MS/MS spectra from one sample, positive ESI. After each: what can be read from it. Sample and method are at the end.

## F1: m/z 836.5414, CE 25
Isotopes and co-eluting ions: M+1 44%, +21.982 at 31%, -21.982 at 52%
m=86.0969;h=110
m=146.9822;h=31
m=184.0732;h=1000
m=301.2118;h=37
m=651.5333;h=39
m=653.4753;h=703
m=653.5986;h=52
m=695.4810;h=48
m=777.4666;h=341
[M+H]+ of C46H78NO10P; a weak lead is CCCc1oc(CCCCCCCCC(=O)OCC(COP(=O)([O-])OCC[N+](C)(C)C)OC(=O)CCCC=CCC=CCC=CCC=CCCCCCO)c(C)c1C or something close to it. Likely class: Glycerophospholipids. (p = 0.51). tR 3.5 min.
Annotated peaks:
695.4810 C43H68O5P+
653.4753 C34H70O9P+
184.0732 C5H15NO4P+
86.0969 C5H12N+

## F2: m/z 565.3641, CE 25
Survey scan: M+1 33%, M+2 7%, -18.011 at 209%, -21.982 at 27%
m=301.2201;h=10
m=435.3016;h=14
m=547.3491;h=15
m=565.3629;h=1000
C29H54N2NaO5S+; most likely C29H54N2O5S as [M+Na]+. No structure assigned. Another ion of the same compound would help confirm this. (p = 0.89). tR 3.6 min.
Annotated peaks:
565.3629 C29H54N2NaO5S+ (precursor)
435.3016 C23H44N2NaO2S+
301.2201 C17H33O2S+

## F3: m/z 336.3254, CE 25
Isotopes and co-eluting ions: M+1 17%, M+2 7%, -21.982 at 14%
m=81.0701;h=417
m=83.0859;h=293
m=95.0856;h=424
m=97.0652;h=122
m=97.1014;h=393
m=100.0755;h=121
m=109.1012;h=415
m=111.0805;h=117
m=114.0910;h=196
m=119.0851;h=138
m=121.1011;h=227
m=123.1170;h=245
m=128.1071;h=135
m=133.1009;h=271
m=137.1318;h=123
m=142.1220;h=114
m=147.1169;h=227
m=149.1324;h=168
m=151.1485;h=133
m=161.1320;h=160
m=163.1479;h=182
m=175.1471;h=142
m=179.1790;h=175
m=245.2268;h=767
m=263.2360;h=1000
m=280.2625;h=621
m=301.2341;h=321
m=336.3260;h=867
C22H42NO+; most likely C22H41NO as [M+H]+. No structure assigned. (p = 0.74). tR 3.6 min.
Annotated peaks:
336.3260 C22H42NO+ (precursor)
179.1790 C13H23+
163.1479 C12H19+
161.1320 C12H17+
151.1485 C11H19+
149.1324 C11H17+
147.1169 C11H15+
142.1220 C8H16NO+
133.1009 C10H13+
128.1071 C7H14NO+
123.1170 C9H15+
121.1011 C9H13+
119.0851 C9H11+
114.0910 C6H12NO+
111.0805 C7H11O+
109.1012 C8H13+
100.0755 C5H10NO+
97.1014 C7H13+
97.0652 C6H9O+
95.0856 C7H11+
83.0859 C6H11+
81.0701 C6H9+

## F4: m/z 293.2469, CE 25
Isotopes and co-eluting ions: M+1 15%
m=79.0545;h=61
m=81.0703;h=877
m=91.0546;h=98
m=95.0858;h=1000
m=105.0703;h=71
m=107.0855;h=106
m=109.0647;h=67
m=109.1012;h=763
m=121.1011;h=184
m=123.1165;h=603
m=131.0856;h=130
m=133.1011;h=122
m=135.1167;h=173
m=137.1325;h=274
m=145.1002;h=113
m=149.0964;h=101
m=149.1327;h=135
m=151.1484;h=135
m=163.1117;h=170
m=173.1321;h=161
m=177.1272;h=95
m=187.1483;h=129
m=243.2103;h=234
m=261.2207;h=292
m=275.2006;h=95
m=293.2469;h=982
A weak lead: FA 18:3 methyl ester, C19H32O2, [M+H]+. (p = 0.53). tR 3.6 min.
Annotated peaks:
293.2469 C19H33O2+ (precursor)
261.2207 C18H29O+
243.2103 C18H27+
177.1272 C12H17O+
163.1117 C11H15O+
151.1484 C11H19+
149.1327 C11H17+
149.0964 C10H13O+
137.1325 C10H17+
135.1167 C10H15+
133.1011 C10H13+
131.0856 C10H11+
123.1165 C9H15+
121.1011 C9H13+
109.1012 C8H13+
109.0647 C7H9O+
107.0855 C8H11+
105.0703 C8H9+
95.0858 C7H11+
91.0546 C7H7+
81.0703 C6H9+
79.0545 C6H7+

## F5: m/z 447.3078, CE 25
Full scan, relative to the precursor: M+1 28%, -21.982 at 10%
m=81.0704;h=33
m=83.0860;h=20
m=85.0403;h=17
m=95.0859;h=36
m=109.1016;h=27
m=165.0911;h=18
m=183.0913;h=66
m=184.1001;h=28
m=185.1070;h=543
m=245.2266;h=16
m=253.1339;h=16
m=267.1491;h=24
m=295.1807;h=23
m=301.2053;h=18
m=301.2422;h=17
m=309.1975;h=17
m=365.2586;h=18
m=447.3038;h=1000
Small ions: 95.0859 C7H11+, 81.0704 C6H9+. tR 3.6 min.

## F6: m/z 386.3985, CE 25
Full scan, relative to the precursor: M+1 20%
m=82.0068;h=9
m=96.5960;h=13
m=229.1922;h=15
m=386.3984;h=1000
Tentative composition C24H52NO2+. This scan alone may not settle the call. tR 3.7 min.

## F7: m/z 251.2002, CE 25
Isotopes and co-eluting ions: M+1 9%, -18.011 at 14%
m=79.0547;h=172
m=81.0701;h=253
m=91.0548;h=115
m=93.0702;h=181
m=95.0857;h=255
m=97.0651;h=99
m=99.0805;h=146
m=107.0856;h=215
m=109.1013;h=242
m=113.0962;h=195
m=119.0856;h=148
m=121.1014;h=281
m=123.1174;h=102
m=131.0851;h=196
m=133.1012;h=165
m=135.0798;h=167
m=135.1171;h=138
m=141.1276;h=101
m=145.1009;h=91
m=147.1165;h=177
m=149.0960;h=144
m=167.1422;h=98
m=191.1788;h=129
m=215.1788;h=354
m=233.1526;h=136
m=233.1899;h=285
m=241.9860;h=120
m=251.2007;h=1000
Ion formula C16H27O2+; adduct and structure open. (p = 1.00). tR 3.7 min.
Annotated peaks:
251.2007 C16H27O2+ (precursor)
233.1899 C16H25O+
149.0960 C10H13O+
147.1165 C11H15+
141.1276 C9H17O+
135.1171 C10H15+
135.0798 C9H11O+
133.1012 C10H13+
131.0851 C10H11+
123.1174 C9H15+
121.1014 C9H13+
119.0856 C9H11+
113.0962 C7H13O+
109.1013 C8H13+
107.0856 C8H11+
99.0805 C6H11O+
97.0651 C6H9O+
95.0857 C7H11+
93.0702 C7H9+
91.0548 C7H7+
81.0701 C6H9+
79.0547 C6H7+

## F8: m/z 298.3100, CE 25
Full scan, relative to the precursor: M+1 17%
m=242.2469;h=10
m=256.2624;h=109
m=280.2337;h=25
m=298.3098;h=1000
Ion formula C19H40NO+; adduct and structure open. This scan alone may not settle the call. tR 3.7 min.

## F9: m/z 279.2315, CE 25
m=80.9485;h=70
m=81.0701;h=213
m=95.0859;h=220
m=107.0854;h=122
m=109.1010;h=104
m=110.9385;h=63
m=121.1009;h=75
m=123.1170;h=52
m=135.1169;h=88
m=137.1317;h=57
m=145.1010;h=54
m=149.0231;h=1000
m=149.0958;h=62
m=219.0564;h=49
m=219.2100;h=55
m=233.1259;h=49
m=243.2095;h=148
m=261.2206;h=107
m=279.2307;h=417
Ion formula C18H31O2+; adduct and structure open. The spectrum may be mixed. tR 3.7 min.

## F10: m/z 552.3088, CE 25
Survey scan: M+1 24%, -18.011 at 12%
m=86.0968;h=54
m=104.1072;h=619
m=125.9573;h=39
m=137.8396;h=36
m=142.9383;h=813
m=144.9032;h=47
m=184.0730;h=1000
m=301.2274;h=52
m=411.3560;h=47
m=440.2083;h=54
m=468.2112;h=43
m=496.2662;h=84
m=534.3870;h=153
Small ions: 104.1072 C5H14NO+, 86.0968 C5H12N+. tR 3.8 min.

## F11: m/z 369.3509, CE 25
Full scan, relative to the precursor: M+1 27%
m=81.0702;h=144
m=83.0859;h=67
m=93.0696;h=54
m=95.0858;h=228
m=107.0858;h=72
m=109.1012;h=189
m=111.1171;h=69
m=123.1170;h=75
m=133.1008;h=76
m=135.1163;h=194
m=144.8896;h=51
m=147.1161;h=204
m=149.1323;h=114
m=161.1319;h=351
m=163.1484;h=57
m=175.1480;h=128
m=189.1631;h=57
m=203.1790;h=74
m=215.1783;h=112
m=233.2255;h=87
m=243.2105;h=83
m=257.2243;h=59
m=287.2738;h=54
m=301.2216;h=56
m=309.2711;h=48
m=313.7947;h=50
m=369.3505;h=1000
[M+H-2H2O]+ of C27H48O2; a weak lead is 5-beta-cholestan-3-beta,6-beta-diol, CC(C)CCCC(C)C1CCC2C3CC(O)C4CC(O)CCC4(C)C3CCC12C or something close to it. (p = 0.66). tR 3.8 min.
Candidates, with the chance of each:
Cholesterol, CC(C)CCCC(C)C1CCC2C3CC=C4CC(O)CCC4(C)C3CCC12C as [M+H-H2O]+: 30%
5-beta-cholestan-3-beta,6-beta-diol, CC(C)CCCC(C)C1CCC2C3CC(O)C4CC(O)CCC4(C)C3CCC12C as [M+H-2H2O]+: 5%
none of these: 65%
Annotated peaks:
369.3505 C27H45+ (precursor)
287.2738 C21H35+
243.2105 C18H27+
203.1790 C15H23+
175.1480 C13H19+
163.1484 C12H19+
161.1319 C12H17+
149.1323 C11H17+
135.1163 C10H15+
133.1008 C10H13+
123.1170 C9H15+
111.1171 C8H15+
109.1012 C8H13+
107.0858 C8H11+
95.0858 C7H11+
93.0696 C7H9+
83.0859 C6H11+
81.0702 C6H9+

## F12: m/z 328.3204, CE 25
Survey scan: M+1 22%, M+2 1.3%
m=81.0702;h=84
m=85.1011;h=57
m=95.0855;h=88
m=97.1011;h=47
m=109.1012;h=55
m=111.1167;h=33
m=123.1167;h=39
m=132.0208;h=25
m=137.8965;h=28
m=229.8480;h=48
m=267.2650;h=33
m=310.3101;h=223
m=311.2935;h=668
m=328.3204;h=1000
Ion formula C20H42NO2+; adduct and structure open. tR 3.8 min.

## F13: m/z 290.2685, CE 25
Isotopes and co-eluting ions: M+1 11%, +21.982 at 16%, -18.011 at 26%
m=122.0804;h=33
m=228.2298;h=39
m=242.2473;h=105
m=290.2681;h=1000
Tentative composition C16H36NO3+. (p = 0.88). tR 3.8 min.
Annotated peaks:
290.2681 C16H36NO3+ (precursor)
242.2473 C15H32NO+

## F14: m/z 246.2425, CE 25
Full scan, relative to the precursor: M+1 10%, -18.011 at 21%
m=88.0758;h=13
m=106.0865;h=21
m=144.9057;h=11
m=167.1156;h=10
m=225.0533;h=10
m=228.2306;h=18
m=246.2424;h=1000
Ion formula C14H32NO2+; adduct and structure open. This scan alone may not settle the call. tR 3.8 min.

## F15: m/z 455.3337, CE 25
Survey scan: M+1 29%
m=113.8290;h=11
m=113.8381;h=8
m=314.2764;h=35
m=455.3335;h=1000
Tentative composition C24H48NaO6+. Another ion of the same compound would help confirm this. tR 3.9 min.

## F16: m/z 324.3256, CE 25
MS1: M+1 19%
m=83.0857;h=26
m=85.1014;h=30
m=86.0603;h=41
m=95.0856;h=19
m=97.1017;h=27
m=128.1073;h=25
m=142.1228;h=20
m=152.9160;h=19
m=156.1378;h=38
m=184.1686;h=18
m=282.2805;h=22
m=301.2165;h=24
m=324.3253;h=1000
Tentative composition C21H42NO+. (p = 0.86). tR 3.9 min.
Candidates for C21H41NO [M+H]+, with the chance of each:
N-propyloctadec-9-enamide, CCCCCCCCC=CCCCCCCCC(=O)NCCC: 13%
N-[(Z)-octadec-9-enyl]propanamide, CCCCCCCCC=CCCCCCCCCNC(=O)CC: 3%
none of these: 84%
Annotated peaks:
324.3253 C21H42NO+ (precursor)
282.2805 C18H36NO+
156.1378 C9H18NO+
142.1228 C8H16NO+
128.1073 C7H14NO+
97.1017 C7H13+
95.0856 C7H11+
86.0603 C4H8NO+
85.1014 C6H13+
83.0857 C6H11+

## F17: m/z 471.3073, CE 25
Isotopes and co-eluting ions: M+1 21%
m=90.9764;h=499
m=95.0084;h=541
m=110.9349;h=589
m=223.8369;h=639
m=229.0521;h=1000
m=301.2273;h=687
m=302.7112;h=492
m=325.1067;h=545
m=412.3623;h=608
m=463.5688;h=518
Tentative composition C24H48KO6+. Another ion of the same compound would help confirm this. tR 4.0 min.

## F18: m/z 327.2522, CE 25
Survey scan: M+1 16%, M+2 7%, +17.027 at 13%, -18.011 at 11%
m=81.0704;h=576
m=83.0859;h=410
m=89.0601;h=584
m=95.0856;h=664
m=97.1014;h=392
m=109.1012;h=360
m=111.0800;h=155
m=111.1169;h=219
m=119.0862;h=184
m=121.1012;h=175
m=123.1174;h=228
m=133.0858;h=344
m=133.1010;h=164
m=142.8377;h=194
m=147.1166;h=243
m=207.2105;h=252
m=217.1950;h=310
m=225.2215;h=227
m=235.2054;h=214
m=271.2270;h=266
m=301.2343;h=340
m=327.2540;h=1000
Tentative composition C19H35O4+. (p = 0.81). tR 4.0 min.
Annotated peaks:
327.2540 C19H35O4+ (precursor)
271.2270 C16H31O3+
235.2054 C16H27O+
225.2215 C15H29O+
217.1950 C16H25+
207.2105 C15H27+
147.1166 C11H15+
133.1010 C10H13+
123.1174 C9H15+
121.1012 C9H13+
119.0862 C9H11+
111.1169 C8H15+
111.0800 C7H11O+
109.1012 C8H13+
97.1014 C7H13+
95.0856 C7H11+
83.0859 C6H11+
81.0704 C6H9+

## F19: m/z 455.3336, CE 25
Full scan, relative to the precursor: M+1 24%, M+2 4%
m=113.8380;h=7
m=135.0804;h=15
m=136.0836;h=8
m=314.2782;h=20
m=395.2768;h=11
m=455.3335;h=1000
Tentative composition C24H48NaO6+. Another ion of the same compound would help confirm this. tR 4.0 min.

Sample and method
Organism: Mus musculus
Acquired on: Thermo Q Exactive Plus Orbitrap
Sample metadata: method: positive mode, reversed phase C18; genotype: wild type; material: liver; treatment: 24 h fasting then N-acetylcysteine; time: 3 h NAC; chromatography: Reversed phase; ACQUITY UPLC CSH C18 (100 x 2.1mm,1.7um)
Data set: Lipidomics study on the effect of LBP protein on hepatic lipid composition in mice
